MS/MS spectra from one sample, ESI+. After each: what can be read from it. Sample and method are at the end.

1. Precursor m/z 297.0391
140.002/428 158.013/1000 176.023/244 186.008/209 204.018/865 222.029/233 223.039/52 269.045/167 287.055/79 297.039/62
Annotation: Reads as calcium adduct ion (CaC10H13N2O6+). Confidence 0.70. Observed at 2.9 min.

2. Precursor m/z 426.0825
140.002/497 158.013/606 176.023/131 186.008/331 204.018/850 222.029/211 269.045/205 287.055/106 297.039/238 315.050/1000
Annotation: Likely metal adduct ion. Confidence 0.50. Observed at 3.0 min.

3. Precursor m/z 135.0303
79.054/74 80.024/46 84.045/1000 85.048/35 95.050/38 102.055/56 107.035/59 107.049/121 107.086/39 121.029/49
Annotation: Best ion formula, uncertain: C5H3N4O+. This ion alone may not settle the call. Some main peaks are unassigned, so the spectrum may be mixed. Observed at 3.0 min.

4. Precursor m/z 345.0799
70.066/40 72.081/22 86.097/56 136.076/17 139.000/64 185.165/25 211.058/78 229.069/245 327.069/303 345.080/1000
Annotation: Neutral losses: H2O to 327.069. Fragments with one fitting formula: 86.097 C5H12N+, 72.081 C4H10N+, 70.066 C4H8N+. Observed at 3.0 min.

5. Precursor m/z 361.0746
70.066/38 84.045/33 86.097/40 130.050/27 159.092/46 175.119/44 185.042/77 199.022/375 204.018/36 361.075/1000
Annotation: Neutral losses: C6H10O5 to 199.022, C6H8O6 to 185.042. Fragments with one fitting formula: 159.092 C10H11N2+, 130.050 C5H8NO3+, 86.097 C5H12N+, 84.045 C4H6NO+, 70.066 C4H8N+. Observed at 3.0 min.

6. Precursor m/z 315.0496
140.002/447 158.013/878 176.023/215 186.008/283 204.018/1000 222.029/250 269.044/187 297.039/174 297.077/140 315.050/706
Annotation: Tentative formulas, best first: C10H12N4O6P+ 0.27; C8H15N2O9S+ 0.19. Neutral losses: H2O to 297.039, CH2O2 to 269.044, C5H7NO3 to 186.008. Observed at 2.9 min.

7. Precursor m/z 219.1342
84.045/155 [C4H6NO+] 86.097/1000 [C5H12N+] 130.050/85 [C5H8NO3+ loss of C4H11NO] 132.102/957 [C6H14NO2+ loss of C3H5NO2] 156.066/249 [C7H10NO3+ loss of C2H9NO] 172.977/89 173.129/533 [C8H17N2O2+ loss of CH2O2] 190.988/79 201.123/86 [C9H17N2O3+ loss of H2O] 219.134/165 [C9H19N2O4+ (precursor)]
Annotation: Tentatively Serylleucine, CC(C)CC(NC(=O)C(N)CO)C(=O)O or a related isomer (C9H18N2O4, [M+H]+). Confidence 0.69. Observed at 3.0 min.
Chance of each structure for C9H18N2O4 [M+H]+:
  Serylleucine, CC(C)CC(NC(=O)C(N)CO)C(=O)O: 69%
  Ser-Ile, CCC(C)C(NC(=O)C(N)CO)C(=O)O: 5%
  none of these: 26%

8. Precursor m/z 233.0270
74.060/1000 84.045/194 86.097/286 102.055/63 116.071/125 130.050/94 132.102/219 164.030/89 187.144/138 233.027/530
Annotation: No confident match or formula. Observed at 3.0 min.

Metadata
Species named by the depositors: Solanum lycopersicum
Acquired on: Q Exactive
Preparation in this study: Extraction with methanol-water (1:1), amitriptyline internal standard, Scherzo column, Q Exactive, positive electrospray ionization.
Sample metadata: method: Scherzo column, positive ESI, Q Exactive; extract: methanol-water (1:1)
Title: Tomato Endophyte Positive Mode
